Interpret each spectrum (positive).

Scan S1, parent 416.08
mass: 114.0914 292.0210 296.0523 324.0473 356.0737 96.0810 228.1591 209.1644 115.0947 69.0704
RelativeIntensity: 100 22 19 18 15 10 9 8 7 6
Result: Fragments with one fitting formula: 114.0914 C6H12NO+, 96.0810 C6H10N+, 69.0704 C5H9+. Formula: undetermined. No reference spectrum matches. tR 2.7 min.

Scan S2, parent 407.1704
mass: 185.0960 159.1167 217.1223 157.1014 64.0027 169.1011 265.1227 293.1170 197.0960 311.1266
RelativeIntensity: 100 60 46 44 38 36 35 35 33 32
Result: Fragments with one fitting formula: 169.1011 C13H13+, 159.1167 C12H15+, 157.1014 C12H13+. Formula: undetermined. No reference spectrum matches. tR 2.7 min.

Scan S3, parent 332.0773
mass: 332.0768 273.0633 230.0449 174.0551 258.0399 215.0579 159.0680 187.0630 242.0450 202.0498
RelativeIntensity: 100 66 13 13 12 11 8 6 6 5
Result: Formula: undetermined. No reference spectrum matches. tR 2.7 min.

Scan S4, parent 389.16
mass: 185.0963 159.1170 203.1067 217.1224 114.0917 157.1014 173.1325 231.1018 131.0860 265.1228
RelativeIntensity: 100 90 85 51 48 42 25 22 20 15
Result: Fragments with one fitting formula: 173.1325 C13H17+, 159.1170 C12H15+, 157.1014 C12H13+, 131.0860 C10H11+, 114.0917 C6H12NO+. Formula: undetermined. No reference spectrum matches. tR 2.7 min.

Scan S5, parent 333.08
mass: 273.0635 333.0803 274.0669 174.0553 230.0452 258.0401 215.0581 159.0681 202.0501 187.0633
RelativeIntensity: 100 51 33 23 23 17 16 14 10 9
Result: Likely calcium adduct ion: CaC11H21N2O5S+. tR 2.7 min.

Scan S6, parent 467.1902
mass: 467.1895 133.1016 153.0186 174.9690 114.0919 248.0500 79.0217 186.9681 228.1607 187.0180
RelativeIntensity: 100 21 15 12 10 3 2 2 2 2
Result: Fragments with one fitting formula: 133.1016 C10H13+, 114.0919 C6H12NO+. Formula: undetermined. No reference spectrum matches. tR 2.7 min.

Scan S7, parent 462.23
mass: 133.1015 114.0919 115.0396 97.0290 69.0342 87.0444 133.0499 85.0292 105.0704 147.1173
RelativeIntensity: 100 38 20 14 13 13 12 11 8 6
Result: Fragments with one fitting formula: 147.1173 C11H15+, 133.1015 C10H13+, 133.0499 C5H9O4+, 115.0396 C5H7O3+, 114.0919 C6H12NO+, 105.0704 C8H9+, 97.0290 C5H5O2+, 87.0444 C4H7O2+. Formula: undetermined. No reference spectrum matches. tR 2.7 min.

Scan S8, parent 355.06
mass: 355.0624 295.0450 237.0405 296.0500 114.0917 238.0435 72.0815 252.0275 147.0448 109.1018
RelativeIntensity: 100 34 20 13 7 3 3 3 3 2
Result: Fragments with one fitting formula: 114.0917 C6H12NO+, 109.1018 C8H13+. Formula: undetermined. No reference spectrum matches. tR 2.7 min.

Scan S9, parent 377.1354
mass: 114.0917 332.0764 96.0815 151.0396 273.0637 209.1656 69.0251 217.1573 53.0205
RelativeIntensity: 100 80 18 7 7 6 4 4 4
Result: Fragments with one fitting formula: 114.0917 C6H12NO+. Formula: undetermined. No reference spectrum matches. tR 2.7 min.

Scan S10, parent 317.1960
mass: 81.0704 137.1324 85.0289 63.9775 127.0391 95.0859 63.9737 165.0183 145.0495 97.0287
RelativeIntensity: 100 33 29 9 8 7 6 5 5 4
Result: Fragments with one fitting formula: 145.0495 C6H9O4+, 137.1324 C10H17+, 127.0391 C6H7O3+, 95.0859 C7H11+, 85.0289 C4H5O2+, 81.0704 C6H9+. Formula: undetermined. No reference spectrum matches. tR 2.7 min.

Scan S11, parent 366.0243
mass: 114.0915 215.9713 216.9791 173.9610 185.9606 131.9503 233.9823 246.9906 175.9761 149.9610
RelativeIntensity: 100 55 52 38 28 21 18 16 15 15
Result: Reads as inorganic or metal-containing ion. tR 2.7 min.

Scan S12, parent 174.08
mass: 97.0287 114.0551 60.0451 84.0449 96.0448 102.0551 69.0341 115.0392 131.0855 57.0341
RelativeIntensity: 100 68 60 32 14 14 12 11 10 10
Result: Formula: undetermined. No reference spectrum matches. tR 2.7 min.

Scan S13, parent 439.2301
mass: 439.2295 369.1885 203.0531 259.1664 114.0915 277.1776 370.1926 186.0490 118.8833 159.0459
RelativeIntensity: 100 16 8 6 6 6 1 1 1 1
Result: Fragments with one fitting formula: 114.0915 C6H12NO+. Formula: undetermined. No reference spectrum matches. tR 2.8 min.

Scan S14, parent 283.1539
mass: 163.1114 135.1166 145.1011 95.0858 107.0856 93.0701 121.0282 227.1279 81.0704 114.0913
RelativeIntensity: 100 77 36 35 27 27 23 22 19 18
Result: Fragments with one fitting formula: 145.1011 C11H13+, 135.1166 C10H15+, 121.0282 C7H5O2+, 114.0913 C6H12NO+, 107.0856 C8H11+, 95.0858 C7H11+, 93.0701 C7H9+, 81.0704 C6H9+. Formula: undetermined. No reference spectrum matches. tR 2.8 min.

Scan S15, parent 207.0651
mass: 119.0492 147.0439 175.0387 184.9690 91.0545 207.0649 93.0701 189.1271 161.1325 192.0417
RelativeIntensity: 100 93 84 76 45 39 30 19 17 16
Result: Fragments with one fitting formula: 93.0701 C7H9+, 91.0545 C7H7+. Formula: undetermined. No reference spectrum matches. tR 2.8 min.

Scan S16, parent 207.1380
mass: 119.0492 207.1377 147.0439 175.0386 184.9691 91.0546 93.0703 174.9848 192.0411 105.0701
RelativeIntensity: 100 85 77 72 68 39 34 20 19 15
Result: Fragments with one fitting formula: 105.0701 C8H9+, 93.0703 C7H9+, 91.0546 C7H7+. Formula: undetermined. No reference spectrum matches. tR 2.8 min.

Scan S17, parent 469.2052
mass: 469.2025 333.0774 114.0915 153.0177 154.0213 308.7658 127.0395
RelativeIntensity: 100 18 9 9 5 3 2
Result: Fragments with one fitting formula: 127.0395 C6H7O3+, 114.0915 C6H12NO+. Formula: undetermined. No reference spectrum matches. tR 2.8 min.

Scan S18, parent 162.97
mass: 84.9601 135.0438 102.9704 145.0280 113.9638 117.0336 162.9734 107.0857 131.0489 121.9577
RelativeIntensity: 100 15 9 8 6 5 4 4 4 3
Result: Reads as inorganic or metal-containing ion. A better scan would help confirm this. tR 2.8 min.

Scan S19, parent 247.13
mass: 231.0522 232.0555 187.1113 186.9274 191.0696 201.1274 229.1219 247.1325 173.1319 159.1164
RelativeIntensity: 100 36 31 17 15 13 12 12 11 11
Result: Formula: undetermined. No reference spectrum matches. tR 2.8 min.

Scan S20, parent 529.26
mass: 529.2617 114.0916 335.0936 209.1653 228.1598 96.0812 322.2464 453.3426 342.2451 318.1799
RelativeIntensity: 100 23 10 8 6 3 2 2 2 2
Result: Fragments with one fitting formula: 114.0916 C6H12NO+, 96.0812 C6H10N+. Formula: undetermined. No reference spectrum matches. tR 2.9 min.

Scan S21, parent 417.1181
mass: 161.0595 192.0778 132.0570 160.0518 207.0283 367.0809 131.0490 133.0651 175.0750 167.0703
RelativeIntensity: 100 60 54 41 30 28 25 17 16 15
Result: Fragments with one fitting formula: 131.0490 C9H7O+. Formula: undetermined. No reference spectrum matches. tR 2.9 min.

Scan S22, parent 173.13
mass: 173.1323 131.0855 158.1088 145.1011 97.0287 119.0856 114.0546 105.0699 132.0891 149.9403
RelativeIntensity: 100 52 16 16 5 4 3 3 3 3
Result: Fragments with one fitting formula: 114.0546 C5H8NO2+. Formula: undetermined. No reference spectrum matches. tR 3.0 min.

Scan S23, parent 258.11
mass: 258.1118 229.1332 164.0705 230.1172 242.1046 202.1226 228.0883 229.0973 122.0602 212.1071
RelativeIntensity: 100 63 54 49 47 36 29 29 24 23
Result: Fragments with one fitting formula: 122.0602 C7H8NO+. Formula: undetermined. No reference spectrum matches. tR 3.0 min.

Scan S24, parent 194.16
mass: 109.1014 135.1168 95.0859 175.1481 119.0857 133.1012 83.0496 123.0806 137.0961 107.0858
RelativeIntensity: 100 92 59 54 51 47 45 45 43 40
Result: Formula: undetermined. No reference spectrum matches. tR 3.0 min.

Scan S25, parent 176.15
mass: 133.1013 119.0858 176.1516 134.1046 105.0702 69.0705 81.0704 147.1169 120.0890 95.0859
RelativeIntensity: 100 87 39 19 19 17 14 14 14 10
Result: Formula: undetermined. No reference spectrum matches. tR 3.0 min.

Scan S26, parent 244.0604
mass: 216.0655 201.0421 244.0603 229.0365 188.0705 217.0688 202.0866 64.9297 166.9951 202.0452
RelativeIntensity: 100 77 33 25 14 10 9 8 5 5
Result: Formula: undetermined. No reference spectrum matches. tR 3.0 min.

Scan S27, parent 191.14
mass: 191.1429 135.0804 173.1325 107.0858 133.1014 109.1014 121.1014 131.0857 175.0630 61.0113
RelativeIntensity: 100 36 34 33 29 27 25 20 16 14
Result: Fragments with one fitting formula: 133.1014 C10H13+, 131.0857 C10H11+, 121.1014 C9H13+, 109.1014 C8H13+. Formula: undetermined. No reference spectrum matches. tR 3.0 min.

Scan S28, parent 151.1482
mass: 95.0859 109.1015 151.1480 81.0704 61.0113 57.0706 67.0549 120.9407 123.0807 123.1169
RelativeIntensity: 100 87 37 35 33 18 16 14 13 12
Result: Fragments with one fitting formula: 123.1169 C9H15+, 109.1015 C8H13+, 95.0859 C7H11+, 81.0704 C6H9+. Formula: undetermined. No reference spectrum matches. tR 3.0 min.

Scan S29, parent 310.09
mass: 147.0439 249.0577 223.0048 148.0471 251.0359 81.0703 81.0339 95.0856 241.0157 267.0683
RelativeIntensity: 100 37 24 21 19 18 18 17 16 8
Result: Fragments with one fitting formula: 95.0856 C7H11+, 81.0703 C6H9+, 81.0339 C5H5O+. Formula: undetermined. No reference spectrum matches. tR 3.0 min.

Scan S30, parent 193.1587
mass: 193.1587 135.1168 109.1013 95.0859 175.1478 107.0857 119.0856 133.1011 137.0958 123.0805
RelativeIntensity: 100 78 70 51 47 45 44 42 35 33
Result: Fragments with one fitting formula: 135.1168 C10H15+, 133.1011 C10H13+, 123.0805 C8H11O+, 119.0856 C9H11+, 109.1013 C8H13+, 107.0857 C8H11+, 95.0859 C7H11+. Formula: undetermined. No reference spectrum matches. tR 3.0 min.

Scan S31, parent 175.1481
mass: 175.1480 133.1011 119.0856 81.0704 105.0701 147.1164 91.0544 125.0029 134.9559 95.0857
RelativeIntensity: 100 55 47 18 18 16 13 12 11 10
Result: Fragments with one fitting formula: 133.1011 C10H13+, 119.0856 C9H11+, 105.0701 C8H9+, 95.0857 C7H11+, 91.0544 C7H7+, 81.0704 C6H9+. Formula: undetermined. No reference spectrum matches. tR 3.0 min.

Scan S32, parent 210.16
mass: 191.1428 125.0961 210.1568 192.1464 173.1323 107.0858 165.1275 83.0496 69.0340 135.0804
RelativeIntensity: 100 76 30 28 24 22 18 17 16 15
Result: Fragments with one fitting formula: 165.1275 C11H17O+, 135.0804 C9H11O+, 125.0961 C8H13O+, 107.0858 C8H11+, 83.0496 C5H7O+, 69.0340 C4H5O+. Formula: undetermined. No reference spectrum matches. tR 3.1 min.

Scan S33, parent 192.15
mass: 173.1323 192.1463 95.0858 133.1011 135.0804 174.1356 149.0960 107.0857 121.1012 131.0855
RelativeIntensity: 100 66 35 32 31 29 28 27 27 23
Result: Fragments with one fitting formula: 149.0960 C10H13O+, 135.0804 C9H11O+, 133.1011 C10H13+, 131.0855 C10H11+, 121.1012 C9H13+, 107.0857 C8H11+, 95.0858 C7H11+. Formula: undetermined. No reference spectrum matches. tR 3.1 min.

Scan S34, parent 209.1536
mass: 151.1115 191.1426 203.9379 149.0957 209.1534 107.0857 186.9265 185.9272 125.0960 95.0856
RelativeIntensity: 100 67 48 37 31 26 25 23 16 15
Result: Fragments with one fitting formula: 151.1115 C10H15O+, 125.0960 C8H13O+, 107.0857 C8H11+, 95.0856 C7H11+. Formula: undetermined. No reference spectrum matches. tR 3.1 min.

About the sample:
Source: Euphorbiaceae
Acquired on: Q-Exactive Plus
Preparation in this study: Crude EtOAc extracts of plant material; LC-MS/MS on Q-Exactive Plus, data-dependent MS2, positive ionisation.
Method: Q-Exactive Plus, ddMS2, positive mode
Material: plant crude extract
Extract: ethyl acetate
Setting: New Caledonia
Project: New Caledonian Euphorbiaceae part2
